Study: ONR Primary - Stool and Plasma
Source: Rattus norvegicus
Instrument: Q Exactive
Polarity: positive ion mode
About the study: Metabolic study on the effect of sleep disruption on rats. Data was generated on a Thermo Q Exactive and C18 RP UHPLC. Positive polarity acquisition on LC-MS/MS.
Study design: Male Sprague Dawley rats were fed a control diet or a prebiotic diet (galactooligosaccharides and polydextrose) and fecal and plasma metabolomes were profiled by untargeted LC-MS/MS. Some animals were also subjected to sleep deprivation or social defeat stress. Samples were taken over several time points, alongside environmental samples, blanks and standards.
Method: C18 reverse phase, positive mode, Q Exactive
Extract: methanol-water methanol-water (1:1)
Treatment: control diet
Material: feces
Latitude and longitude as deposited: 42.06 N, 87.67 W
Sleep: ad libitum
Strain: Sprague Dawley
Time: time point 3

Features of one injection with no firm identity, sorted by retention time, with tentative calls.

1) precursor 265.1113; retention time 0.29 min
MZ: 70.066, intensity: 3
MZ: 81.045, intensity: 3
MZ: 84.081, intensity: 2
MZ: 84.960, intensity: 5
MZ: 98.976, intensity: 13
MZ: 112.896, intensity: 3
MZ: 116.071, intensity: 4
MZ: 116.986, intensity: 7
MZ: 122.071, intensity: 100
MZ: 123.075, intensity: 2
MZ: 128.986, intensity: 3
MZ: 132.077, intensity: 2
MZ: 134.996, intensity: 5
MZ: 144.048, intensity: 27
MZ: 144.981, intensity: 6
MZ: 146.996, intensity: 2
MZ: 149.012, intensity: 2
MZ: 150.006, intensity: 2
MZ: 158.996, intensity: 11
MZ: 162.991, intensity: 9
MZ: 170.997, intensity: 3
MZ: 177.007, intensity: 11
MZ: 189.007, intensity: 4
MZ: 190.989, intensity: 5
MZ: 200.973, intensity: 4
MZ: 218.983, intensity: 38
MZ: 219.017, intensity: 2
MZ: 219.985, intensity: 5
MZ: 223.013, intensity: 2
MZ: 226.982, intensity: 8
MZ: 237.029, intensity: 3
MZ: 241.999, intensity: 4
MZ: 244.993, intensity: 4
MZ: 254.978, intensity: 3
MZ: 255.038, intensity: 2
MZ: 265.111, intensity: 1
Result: The ion is C12H17N4OS+. Class: Diazines. This scan alone may not settle the call. Confidence 0.98.
Annotated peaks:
- 265.111 C12H17N4OS+ precursor
- 144.048 C6H10NOS+
- 122.071 C6H8N3+

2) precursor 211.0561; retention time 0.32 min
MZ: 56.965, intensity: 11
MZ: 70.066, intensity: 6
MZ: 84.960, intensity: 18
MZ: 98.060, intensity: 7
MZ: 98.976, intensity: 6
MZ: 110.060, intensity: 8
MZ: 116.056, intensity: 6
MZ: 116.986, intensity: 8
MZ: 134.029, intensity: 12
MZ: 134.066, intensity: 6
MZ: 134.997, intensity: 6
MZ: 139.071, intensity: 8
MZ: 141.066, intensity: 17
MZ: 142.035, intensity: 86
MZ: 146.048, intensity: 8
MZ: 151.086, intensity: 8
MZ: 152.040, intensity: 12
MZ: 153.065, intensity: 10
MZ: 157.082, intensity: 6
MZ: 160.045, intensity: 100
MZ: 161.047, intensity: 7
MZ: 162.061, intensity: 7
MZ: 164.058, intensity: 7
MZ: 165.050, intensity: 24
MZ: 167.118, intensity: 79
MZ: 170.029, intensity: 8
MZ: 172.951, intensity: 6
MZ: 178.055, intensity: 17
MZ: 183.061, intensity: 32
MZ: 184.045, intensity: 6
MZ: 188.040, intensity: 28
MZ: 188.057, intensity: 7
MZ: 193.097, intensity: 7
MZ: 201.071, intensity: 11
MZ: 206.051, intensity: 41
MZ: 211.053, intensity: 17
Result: Precursor loses CO to 183.061, CH2O2 to 165.050. By mass alone: 141.066 C6H9N2O2+. Formula: undetermined. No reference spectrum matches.

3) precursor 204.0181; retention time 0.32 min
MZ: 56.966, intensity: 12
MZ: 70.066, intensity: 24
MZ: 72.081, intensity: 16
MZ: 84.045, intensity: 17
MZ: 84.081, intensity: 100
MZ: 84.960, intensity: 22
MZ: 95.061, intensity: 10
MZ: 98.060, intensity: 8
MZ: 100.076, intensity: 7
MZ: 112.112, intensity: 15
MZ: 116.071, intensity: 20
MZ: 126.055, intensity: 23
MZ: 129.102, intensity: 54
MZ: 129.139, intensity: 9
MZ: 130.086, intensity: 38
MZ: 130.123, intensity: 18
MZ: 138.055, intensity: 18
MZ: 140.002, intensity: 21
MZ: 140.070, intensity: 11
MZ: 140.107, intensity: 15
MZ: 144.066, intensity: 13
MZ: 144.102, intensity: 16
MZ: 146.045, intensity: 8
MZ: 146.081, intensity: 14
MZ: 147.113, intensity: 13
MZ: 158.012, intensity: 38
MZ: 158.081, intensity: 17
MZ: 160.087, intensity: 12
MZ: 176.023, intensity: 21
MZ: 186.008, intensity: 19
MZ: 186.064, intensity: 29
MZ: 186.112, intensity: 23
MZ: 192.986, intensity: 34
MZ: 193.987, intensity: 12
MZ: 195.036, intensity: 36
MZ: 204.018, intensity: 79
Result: Precursor loses H2O to 186.008, CO to 176.023, CH2O2 to 158.012, CH2O2 + H2O to 140.002. By mass alone: 126.055 C6H8NO2+, 95.061 C5H7N2+, 84.045 C4H6NO+. Formula: undetermined. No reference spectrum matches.

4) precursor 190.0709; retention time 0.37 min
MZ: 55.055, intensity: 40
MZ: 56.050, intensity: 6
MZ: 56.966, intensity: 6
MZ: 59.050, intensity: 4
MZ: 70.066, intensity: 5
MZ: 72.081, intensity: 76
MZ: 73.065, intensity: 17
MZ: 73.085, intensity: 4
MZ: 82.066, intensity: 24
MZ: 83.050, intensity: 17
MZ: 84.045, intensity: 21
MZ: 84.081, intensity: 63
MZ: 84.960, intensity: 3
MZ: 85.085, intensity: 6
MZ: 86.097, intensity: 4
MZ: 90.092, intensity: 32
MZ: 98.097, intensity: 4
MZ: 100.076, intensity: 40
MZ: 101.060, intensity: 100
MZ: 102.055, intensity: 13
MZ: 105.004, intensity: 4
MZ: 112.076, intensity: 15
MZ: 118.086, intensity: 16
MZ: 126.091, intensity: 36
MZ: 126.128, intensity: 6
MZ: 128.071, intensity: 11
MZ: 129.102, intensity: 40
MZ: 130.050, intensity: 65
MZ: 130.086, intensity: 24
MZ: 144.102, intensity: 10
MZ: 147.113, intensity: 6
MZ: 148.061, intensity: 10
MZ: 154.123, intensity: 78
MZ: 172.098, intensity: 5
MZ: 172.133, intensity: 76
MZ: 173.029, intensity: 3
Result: Tentatively N-acetyl-dl-glutamic acid, CC(=O)NC(CCC(=O)O)C(=O)O or a related isomer (C7H11NO5, [M+H]+). Class: Carboxylic acids and derivatives. Confidence 0.60.
Annotated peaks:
- 148.061 C5H10NO4+ (C2H2O lost)
- 130.050 C5H8NO3+ (C2H4O2 lost)
- 128.071 C6H10NO2+ (CH2O3 lost)
- 118.086 C5H12NO2+ (C2O3 lost)
- 112.076 C6H10NO+ (CH2O4 lost)
- 102.055 C4H8NO2+ (C3H4O3 lost)
- 101.060 C5H9O2+ (C2H3NO3 lost)
- 100.076 C5H10NO+ (C2H2O4 lost)
- 90.092 C4H12NO+ (C3O4 lost)
- 84.081 C5H10N+
- 84.045 C4H6NO+
- 83.050 C5H7O+
- 82.066 C5H8N+
- 73.065 C4H9O+
- 72.081 C4H10N+
- 70.066 C4H8N+
- 59.050 C3H7O+
- 56.050 C3H6N+
- 55.055 C4H7+
Structure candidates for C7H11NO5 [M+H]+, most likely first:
- 46% N-acetyl-dl-glutamic acid, CC(=O)NC(CCC(=O)O)C(=O)O
- 54% something else

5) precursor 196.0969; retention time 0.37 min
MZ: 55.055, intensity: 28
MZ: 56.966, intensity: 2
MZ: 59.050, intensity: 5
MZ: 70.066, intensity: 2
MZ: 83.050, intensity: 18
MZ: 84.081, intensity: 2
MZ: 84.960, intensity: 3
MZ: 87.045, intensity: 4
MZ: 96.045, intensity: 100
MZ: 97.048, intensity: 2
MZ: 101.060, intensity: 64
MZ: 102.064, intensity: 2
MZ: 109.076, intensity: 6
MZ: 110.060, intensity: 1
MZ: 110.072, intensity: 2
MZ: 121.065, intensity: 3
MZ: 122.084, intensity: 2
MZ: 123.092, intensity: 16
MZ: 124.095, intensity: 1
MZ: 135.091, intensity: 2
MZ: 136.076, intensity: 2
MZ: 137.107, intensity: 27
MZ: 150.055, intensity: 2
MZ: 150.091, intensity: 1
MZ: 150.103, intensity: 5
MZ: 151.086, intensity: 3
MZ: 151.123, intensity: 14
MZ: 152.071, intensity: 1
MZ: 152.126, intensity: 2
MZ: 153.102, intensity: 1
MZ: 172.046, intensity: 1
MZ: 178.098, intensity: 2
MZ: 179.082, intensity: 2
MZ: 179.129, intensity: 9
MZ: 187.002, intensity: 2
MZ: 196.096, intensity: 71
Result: Ion C10H14NO3+, likely [M+H]+ of C10H13NO3; structure open. Confidence 0.75.
Annotated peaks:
- 196.096 C10H14NO3+ precursor
- 101.060 C5H9O2+ (C5H5NO lost)
- 96.045 C5H6NO+
- 87.045 C4H7O2+
- 83.050 C5H7O+
- 59.050 C3H7O+
- 55.055 C4H7+
Structure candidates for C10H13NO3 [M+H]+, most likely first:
- 10% 5-(4-oxo-1-pyridinyl)pentanoic acid, O=C(O)CCCCn1ccc(=O)cc1
- 90% something else

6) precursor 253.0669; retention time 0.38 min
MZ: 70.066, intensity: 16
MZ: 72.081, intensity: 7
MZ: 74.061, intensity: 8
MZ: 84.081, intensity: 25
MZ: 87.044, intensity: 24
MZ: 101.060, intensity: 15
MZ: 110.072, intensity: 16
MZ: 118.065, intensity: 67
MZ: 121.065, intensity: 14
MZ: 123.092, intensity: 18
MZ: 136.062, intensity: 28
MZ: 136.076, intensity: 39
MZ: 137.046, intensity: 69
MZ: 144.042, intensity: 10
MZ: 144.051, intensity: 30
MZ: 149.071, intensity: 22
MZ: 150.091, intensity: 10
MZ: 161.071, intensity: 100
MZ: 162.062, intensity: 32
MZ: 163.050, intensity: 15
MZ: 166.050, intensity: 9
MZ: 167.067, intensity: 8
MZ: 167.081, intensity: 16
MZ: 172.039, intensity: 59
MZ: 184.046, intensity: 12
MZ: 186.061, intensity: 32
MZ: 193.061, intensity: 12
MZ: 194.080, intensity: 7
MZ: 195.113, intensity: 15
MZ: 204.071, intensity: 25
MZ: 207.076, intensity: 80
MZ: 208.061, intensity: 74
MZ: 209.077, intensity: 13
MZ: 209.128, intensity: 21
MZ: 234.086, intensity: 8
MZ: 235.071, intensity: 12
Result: Precursor loses CO2 to 209.077. By mass alone: 137.046 C5H5N4O+, 136.062 C5H6N5+, 121.065 C8H9O+, 101.060 C5H9O2+, 87.044 C4H7O2+. Formula: undetermined. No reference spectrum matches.

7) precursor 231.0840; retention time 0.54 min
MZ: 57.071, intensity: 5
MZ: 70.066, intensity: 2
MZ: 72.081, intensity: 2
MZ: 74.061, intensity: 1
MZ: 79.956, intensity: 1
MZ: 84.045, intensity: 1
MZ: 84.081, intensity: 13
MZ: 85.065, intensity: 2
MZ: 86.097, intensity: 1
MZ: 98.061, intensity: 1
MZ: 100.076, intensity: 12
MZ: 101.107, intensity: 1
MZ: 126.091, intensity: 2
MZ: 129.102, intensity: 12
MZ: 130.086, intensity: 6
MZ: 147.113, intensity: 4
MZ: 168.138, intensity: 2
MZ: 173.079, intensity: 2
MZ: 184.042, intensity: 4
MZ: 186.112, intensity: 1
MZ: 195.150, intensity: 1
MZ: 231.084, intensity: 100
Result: By mass alone: 126.091 C7H12NO+, 100.076 C5H10NO+, 85.065 C5H9O+, 84.081 C5H10N+, 84.045 C4H6NO+, 72.081 C4H10N+, 70.066 C4H8N+. Formula: undetermined. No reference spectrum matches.

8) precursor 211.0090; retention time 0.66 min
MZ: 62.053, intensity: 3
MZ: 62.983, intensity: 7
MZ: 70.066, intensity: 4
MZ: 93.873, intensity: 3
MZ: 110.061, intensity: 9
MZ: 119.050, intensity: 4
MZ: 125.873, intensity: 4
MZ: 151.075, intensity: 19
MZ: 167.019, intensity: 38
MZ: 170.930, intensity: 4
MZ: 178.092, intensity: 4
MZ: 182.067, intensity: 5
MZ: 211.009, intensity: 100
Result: Precursor loses CO2 to 167.019. Formula: undetermined. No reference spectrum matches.

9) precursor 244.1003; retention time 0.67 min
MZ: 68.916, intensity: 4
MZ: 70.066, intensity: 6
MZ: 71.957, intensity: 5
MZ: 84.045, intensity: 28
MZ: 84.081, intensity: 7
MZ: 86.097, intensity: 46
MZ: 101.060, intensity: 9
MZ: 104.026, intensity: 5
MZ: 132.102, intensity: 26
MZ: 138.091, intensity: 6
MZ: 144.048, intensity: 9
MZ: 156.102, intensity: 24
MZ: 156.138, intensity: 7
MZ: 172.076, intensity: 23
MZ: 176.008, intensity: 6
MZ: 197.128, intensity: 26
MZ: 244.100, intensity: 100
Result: By mass alone: 156.138 C9H18NO+, 156.102 C8H14NO2+, 132.102 C6H14NO2+, 101.060 C5H9O2+, 86.097 C5H12N+, 84.081 C5H10N+, 84.045 C4H6NO+, 70.066 C4H8N+. Formula: undetermined. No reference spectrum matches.

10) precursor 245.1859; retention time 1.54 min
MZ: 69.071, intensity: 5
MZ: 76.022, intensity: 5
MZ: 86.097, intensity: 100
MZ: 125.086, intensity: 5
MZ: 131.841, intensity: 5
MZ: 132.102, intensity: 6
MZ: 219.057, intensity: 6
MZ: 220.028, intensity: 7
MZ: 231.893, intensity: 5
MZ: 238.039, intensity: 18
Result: Tentatively H-Leu-Ile-OH, CCC(C)C(NC(=O)C(N)CC(C)C)C(=O)O or a related isomer (C12H24N2O3, [M+H]+). Class: Carboxylic acids and derivatives. This scan alone may not settle the call. Confidence 0.54.
Annotated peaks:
- 132.102 C6H14NO2+
- 86.097 C5H12N+
- 69.071 C5H9+

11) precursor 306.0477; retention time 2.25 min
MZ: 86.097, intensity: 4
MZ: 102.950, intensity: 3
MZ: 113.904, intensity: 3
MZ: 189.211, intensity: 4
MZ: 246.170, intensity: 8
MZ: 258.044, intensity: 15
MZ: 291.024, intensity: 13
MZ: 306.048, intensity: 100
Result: Precursor loses CH4S to 258.044. By mass alone: 86.097 C5H12N+. Formula: undetermined. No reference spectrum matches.

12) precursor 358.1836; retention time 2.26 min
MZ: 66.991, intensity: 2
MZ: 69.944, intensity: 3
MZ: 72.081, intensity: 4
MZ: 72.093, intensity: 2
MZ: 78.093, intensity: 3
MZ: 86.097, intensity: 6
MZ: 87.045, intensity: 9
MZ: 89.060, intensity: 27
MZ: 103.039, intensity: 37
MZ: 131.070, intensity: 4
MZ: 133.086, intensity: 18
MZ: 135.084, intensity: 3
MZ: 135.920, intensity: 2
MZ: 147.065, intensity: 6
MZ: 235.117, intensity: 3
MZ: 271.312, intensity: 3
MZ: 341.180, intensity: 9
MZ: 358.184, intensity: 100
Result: By mass alone: 147.065 C6H11O4+, 133.086 C6H13O3+, 131.070 C6H11O3+, 103.039 C4H7O3+, 89.060 C4H9O2+, 87.045 C4H7O2+, 86.097 C5H12N+, 72.081 C4H10N+. Ranked ion formulas (unconfirmed): C15H29NNaO7+ 0.46. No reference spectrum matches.

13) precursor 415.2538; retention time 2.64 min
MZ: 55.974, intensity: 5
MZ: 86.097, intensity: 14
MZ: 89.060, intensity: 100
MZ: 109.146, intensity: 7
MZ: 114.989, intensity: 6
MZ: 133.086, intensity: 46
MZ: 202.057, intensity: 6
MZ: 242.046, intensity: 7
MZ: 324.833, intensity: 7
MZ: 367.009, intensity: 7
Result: By mass alone: 133.086 C6H13O3+, 89.060 C4H9O2+, 86.097 C5H12N+. Formula: undetermined. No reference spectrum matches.

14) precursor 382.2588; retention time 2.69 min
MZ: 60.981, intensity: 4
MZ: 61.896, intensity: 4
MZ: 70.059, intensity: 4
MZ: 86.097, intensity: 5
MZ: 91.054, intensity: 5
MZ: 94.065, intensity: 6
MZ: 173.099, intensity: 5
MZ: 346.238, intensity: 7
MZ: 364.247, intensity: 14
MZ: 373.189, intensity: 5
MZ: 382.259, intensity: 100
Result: The ion is C21H36NO5+.

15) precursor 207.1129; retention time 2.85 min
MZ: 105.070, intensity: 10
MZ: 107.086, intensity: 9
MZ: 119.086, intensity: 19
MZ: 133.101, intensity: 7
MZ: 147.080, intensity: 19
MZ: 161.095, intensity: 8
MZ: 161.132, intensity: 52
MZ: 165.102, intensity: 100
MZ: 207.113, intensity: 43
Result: Tentative composition C11H15N2O2+. Confidence 0.72.
Annotated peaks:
- 207.113 C11H15N2O2+ precursor
- 165.102 C9H13N2O+ (C2H2O lost)
- 147.080 C10H11O+ (CH4N2O lost)
- 133.101 C10H13+ (CH2N2O2 lost)
- 119.086 C9H11+ (C2H4N2O2 lost)
- 107.086 C8H11+
- 105.070 C8H9+

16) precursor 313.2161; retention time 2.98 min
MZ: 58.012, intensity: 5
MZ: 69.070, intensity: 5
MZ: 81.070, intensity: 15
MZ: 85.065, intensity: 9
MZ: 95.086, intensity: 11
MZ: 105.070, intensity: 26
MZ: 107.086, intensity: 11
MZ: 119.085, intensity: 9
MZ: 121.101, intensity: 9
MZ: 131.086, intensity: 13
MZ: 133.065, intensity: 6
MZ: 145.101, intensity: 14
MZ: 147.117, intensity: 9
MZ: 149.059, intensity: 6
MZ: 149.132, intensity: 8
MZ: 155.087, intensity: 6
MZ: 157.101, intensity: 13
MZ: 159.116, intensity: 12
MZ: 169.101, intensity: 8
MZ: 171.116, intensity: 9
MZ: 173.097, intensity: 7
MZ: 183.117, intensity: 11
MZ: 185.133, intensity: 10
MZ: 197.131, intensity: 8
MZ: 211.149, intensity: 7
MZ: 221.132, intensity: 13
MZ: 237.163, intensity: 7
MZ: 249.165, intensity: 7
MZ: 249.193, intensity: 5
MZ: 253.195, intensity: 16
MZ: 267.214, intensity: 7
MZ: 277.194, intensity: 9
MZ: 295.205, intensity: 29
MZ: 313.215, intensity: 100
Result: The ion is C21H29O2+. Confidence 1.00.
Annotated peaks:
- 313.215 C21H29O2+ precursor
- 277.194 C21H25+ (2 H2O lost)
- 253.195 C19H25+ (C2H4O2 lost)
- 249.165 C19H21+ (C2H8O2 lost)
- 211.149 C16H19+
- 185.133 C14H17+
- 183.117 C14H15+
- 173.097 C12H13O+
- 169.101 C13H13+
- 159.116 C12H15+
- 157.101 C12H13+
- 149.132 C11H17+
- 149.059 C9H9O2+
- 147.117 C11H15+
- 145.101 C11H13+
- 133.065 C9H9O+
- 131.086 C10H11+
- 121.101 C9H13+
- 119.085 C9H11+
- 107.086 C8H11+
- 105.070 C8H9+
- 95.086 C7H11+
- 85.065 C5H9O+
- 81.070 C6H9+
- 69.070 C5H9+
